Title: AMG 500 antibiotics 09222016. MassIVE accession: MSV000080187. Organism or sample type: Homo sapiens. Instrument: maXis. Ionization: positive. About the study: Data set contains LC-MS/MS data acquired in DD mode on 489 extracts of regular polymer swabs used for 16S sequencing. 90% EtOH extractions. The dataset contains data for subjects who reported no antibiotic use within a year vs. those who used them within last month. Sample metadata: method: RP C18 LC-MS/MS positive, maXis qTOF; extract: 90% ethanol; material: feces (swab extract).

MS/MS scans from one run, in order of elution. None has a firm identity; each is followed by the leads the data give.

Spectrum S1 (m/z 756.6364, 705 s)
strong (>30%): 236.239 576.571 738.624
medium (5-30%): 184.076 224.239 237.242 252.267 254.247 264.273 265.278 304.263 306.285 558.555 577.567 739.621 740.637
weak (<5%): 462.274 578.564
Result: Ion formula C44H86NO8+; adduct and structure open.

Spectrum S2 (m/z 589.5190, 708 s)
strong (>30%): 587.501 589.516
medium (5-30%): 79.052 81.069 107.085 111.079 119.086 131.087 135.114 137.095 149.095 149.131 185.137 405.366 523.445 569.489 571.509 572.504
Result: Ion formula probably C38H69O4+.

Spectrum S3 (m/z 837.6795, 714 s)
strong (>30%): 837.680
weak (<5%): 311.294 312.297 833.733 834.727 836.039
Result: Ion formula probably C48H94NaO9+.

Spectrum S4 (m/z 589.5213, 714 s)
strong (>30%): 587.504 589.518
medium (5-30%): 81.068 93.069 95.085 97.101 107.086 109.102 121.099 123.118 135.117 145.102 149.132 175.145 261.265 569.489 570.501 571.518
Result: Low-mass fragments fit 149.132 C11H17+, 107.086 C8H11+, 97.101 C7H13+, 95.085 C7H11+. No formula scored well. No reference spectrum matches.

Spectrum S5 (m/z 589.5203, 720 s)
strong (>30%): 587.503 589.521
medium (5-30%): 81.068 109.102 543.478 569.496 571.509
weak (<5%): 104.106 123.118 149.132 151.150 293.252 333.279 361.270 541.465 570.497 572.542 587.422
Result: Precursor loses H2O to 571.509. Low-mass fragments fit 149.132 C11H17+. Formula candidates: C38H69O4+ (24% of fragment height). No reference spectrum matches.

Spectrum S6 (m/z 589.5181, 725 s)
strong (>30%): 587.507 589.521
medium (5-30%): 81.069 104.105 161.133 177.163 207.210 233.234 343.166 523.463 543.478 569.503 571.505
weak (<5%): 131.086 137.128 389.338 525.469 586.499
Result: Precursor loses H2O to 571.505. Low-mass fragments fit 131.086 C10H11+. No formula scored well. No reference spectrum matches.

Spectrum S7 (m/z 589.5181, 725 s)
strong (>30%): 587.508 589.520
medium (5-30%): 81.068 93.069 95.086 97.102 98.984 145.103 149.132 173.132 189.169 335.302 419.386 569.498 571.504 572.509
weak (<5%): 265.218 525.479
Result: Low-mass fragments fit 173.132 C13H17+, 149.132 C11H17+. No formula scored well. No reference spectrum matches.

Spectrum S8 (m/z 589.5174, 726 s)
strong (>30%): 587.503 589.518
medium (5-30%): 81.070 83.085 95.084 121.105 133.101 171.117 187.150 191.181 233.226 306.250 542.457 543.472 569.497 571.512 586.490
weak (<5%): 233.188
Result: Low-mass fragments fit 133.101 C10H13+, 81.070 C6H9+. No formula scored well. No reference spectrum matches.
